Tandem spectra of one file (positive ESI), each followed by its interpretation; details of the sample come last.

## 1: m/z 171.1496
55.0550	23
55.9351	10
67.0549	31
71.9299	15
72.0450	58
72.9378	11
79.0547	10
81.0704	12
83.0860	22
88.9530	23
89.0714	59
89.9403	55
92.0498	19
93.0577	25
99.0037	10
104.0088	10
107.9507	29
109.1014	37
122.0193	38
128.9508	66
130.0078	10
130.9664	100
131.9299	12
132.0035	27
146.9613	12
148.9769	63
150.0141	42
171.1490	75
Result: Best ion formula, uncertain: C9H19N2O+. A better scan would help confirm this. Much of the strong signal is not assigned to this ion. Eluted at 2.2 min.

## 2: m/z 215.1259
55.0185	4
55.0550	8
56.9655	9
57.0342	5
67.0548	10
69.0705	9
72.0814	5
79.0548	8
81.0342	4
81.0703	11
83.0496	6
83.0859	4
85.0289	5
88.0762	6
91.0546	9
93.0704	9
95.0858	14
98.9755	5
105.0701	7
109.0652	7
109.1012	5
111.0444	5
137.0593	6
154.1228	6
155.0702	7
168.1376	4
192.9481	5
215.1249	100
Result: By mass alone: 109.1012 C8H13+, 72.0814 C4H10N+. No formula scored well. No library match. Eluted at 2.2 min.

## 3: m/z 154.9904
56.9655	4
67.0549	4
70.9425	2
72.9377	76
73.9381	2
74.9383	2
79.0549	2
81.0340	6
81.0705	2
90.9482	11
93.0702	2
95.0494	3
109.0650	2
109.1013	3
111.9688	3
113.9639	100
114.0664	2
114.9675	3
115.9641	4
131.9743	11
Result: Reads as inorganic or metal-containing ion. Confidence 0.80. Eluted at 2.1 min.

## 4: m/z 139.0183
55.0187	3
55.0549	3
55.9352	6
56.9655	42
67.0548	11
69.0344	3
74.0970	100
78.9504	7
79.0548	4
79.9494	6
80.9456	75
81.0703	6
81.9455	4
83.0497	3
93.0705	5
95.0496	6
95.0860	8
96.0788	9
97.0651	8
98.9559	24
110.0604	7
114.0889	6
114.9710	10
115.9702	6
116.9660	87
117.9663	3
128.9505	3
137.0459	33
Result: Reads as inorganic or metal-containing ion. Confidence 0.80. Eluted at 2.2 min.

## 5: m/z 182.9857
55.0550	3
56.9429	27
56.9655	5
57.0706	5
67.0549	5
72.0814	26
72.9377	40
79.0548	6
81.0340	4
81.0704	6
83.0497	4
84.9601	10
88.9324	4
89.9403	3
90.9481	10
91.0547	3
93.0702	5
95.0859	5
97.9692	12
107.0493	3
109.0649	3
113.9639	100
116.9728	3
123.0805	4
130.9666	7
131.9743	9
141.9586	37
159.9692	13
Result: Probably not a sample metabolite as such: iron adduct ion, FeC5H7N2O2+. Confidence 0.92. Eluted at 2.2 min.

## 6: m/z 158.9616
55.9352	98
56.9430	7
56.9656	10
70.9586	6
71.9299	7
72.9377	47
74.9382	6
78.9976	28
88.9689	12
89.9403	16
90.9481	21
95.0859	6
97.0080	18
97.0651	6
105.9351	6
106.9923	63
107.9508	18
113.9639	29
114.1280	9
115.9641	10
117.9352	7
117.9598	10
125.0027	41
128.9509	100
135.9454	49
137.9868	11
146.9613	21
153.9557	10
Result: Reads as inorganic or metal-containing ion. Confidence 0.80. Eluted at 2.1 min.

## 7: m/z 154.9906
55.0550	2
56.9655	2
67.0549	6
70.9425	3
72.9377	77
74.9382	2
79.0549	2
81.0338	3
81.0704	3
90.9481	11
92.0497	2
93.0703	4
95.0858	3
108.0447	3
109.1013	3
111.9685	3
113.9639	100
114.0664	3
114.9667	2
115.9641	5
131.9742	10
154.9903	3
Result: Probably not a sample metabolite as such: iron adduct ion, FeC4H7N2O+. Confidence 0.94. Eluted at 2.3 min.

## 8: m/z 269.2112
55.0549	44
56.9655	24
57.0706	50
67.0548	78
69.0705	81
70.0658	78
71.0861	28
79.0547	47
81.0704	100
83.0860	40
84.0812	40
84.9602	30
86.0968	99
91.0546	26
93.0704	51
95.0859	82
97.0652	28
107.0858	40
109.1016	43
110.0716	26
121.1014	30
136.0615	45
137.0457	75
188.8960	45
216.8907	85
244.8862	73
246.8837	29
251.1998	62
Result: By mass alone: 121.1014 C9H13+, 109.1016 C8H13+, 107.0858 C8H11+, 97.0652 C6H9O+, 95.0859 C7H11+, 93.0704 C7H9+, 83.0860 C6H11+, 81.0704 C6H9+, 79.0547 C6H7+, 71.0861 C5H11+, 69.0705 C5H9+, 67.0548 C5H7+, 57.0706 C4H9+, 55.0549 C4H7+. No formula scored well. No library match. Eluted at 2.1 min.

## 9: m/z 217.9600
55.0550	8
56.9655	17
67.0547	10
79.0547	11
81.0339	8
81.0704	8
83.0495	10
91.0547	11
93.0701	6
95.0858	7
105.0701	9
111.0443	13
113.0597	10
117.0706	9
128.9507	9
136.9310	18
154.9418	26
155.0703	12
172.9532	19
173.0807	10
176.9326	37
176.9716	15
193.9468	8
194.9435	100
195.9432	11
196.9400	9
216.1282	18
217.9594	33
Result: Reads as inorganic or metal-containing ion. A better scan would help confirm this. Confidence 0.78. Eluted at 2.2 min.

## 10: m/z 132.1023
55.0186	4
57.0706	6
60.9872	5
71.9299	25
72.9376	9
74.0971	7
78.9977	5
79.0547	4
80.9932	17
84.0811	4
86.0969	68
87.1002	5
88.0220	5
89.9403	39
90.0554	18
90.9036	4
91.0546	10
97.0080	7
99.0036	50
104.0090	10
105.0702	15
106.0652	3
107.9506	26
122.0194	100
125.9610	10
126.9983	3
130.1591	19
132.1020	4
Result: C6H14NO2+; most likely C6H13NO2 as [M+H]+. No structure assigned. Much of the strong signal is not assigned to this ion. Eluted at 2.1 min.

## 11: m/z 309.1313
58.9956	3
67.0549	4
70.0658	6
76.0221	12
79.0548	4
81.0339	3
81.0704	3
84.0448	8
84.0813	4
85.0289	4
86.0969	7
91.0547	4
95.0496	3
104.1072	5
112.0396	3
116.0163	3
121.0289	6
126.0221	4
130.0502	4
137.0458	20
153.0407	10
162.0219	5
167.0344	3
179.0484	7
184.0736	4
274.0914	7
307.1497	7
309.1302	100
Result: By mass alone: 130.0502 C5H8NO3+, 112.0396 C5H6NO2+, 104.1072 C5H14NO+, 95.0496 C6H7O+, 91.0547 C7H7+, 86.0969 C5H12N+, 85.0289 C4H5O2+, 84.0813 C5H10N+, 84.0448 C4H6NO+, 81.0704 C6H9+, 81.0339 C5H5O+, 79.0548 C6H7+, 70.0658 C4H8N+, 67.0549 C5H7+. Often a marker: 104.1072 (choline), 91.0547 (benzyl or tropylium), 84.0813 (lysine or pipecolate immonium); isomers are possible. No formula scored well. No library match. Eluted at 2.2 min.

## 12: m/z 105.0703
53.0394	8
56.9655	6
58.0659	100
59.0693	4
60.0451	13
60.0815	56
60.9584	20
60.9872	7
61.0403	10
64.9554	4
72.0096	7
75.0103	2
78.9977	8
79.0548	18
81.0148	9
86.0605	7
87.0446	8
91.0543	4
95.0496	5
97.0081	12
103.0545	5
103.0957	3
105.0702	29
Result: The ion is C8H9+. May be an in-source fragment. Eluted at 2.1 min.

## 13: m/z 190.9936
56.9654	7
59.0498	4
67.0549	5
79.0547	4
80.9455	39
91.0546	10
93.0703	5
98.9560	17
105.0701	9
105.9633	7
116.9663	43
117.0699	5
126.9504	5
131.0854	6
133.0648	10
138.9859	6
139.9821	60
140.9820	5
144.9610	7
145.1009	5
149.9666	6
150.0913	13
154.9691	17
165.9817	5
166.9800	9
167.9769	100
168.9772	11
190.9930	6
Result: Reads as inorganic or metal-containing ion. Confidence 0.80. Eluted at 2.2 min.

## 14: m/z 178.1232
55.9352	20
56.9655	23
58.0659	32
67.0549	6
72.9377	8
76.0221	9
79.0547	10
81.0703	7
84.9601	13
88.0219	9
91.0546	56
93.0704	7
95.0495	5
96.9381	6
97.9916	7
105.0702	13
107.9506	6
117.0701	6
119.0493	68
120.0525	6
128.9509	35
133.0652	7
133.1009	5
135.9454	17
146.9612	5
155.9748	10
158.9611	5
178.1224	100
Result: Best ion formula, uncertain: C11H16NO+. Confidence 0.52. Eluted at 2.2 min.
Fragment ions: 178.1224 = C11H16NO+ precursor; 133.1009 = C10H13+; 133.0652 = C9H9O+; 119.0493 = C8H7O+; 117.0701 = C9H9+; 105.0702 = C8H9+; 95.0495 = C6H7O+; 93.0704 = C7H9+; 91.0546 = C7H7+; 81.0703 = C6H9+; 79.0547 = C6H7+; 67.0549 = C5H7+; 58.0659 = C3H8N+

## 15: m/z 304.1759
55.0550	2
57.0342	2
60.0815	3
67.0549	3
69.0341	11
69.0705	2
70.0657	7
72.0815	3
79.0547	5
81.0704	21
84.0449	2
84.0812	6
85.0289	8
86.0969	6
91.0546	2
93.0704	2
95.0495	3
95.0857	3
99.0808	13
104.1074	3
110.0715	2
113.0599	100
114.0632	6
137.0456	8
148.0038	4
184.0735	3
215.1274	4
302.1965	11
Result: Best ion formula, uncertain: C14H26NO6+. Confidence 0.80. Eluted at 2.2 min.
Fragment ions: 137.0456 = C4H9O5+; 113.0599 = C6H9O2+; 99.0808 = C6H11O+; 86.0969 = C5H12N+; 85.0289 = C4H5O2+; 84.0812 = C5H10N+; 81.0704 = C6H9+; 79.0547 = C6H7+; 70.0657 = C4H8N+; 69.0341 = C4H5O+

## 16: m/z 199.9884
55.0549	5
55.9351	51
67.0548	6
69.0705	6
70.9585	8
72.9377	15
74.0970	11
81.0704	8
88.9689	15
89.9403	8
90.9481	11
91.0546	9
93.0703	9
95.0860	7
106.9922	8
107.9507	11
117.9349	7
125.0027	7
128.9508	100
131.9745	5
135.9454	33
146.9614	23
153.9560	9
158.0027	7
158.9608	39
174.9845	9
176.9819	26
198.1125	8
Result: Reads as inorganic or metal-containing ion. Confidence 0.80. Eluted at 2.2 min.

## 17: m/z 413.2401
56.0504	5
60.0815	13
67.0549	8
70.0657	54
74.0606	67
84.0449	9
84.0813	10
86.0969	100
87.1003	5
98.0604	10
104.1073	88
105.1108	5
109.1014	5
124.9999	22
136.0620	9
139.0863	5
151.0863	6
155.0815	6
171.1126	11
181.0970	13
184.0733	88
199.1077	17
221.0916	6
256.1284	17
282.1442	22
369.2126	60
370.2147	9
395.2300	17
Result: Mass differences fit H2O to 395.2300. By mass alone: 109.1014 C8H13+, 104.1073 C5H14NO+, 98.0604 C5H8NO+, 86.0969 C5H12N+, 84.0813 C5H10N+, 84.0449 C4H6NO+, 74.0606 C3H8NO+, 70.0657 C4H8N+, 67.0549 C5H7+, 60.0815 C3H10N+. Often a marker: 104.1073 (choline), 70.0657 (proline immonium); isomers are possible. No formula scored well. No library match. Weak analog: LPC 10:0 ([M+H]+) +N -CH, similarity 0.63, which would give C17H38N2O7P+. Eluted at 2.2 min.

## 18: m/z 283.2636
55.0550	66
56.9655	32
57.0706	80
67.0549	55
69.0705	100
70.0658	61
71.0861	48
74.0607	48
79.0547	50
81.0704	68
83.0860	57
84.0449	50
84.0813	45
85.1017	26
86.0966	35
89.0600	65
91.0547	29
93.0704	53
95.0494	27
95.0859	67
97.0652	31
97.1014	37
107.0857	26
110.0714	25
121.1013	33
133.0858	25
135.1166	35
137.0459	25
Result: By mass alone: 97.1014 C7H13+, 97.0652 C6H9O+, 95.0859 C7H11+, 89.0600 C4H9O2+, 85.1017 C6H13+, 83.0860 C6H11+, 81.0704 C6H9+, 79.0547 C6H7+, 74.0607 C3H8NO+, 71.0861 C5H11+, 70.0658 C4H8N+, 69.0705 C5H9+, 67.0549 C5H7+, 57.0706 C4H9+, 55.0550 C4H7+. Often a marker: 89.0600 (polyethylene glycol unit), 70.0658 (proline immonium); isomers are possible. No formula scored well. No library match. Eluted at 2.2 min.

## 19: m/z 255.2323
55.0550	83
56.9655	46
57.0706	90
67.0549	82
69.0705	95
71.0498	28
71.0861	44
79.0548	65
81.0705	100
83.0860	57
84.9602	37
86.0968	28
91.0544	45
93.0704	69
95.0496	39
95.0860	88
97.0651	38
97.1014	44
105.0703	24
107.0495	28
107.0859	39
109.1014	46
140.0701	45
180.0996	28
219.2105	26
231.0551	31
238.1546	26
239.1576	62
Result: By mass alone: 109.1014 C8H13+, 97.1014 C7H13+, 97.0651 C6H9O+, 95.0860 C7H11+, 83.0860 C6H11+, 81.0705 C6H9+, 71.0861 C5H11+, 71.0498 C4H7O+, 69.0705 C5H9+, 67.0549 C5H7+, 57.0706 C4H9+, 55.0550 C4H7+. No formula scored well. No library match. Eluted at 2.3 min.

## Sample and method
Sample origin: Mus musculus
Mass spectrometer: Q Exactive
Sample metadata: extract: methanol-water (1:1); material: heart slices; method: C8 column, positive mode, Q Exactive; latitude and longitude as deposited: 35.19 N, 97.44 W
Dataset: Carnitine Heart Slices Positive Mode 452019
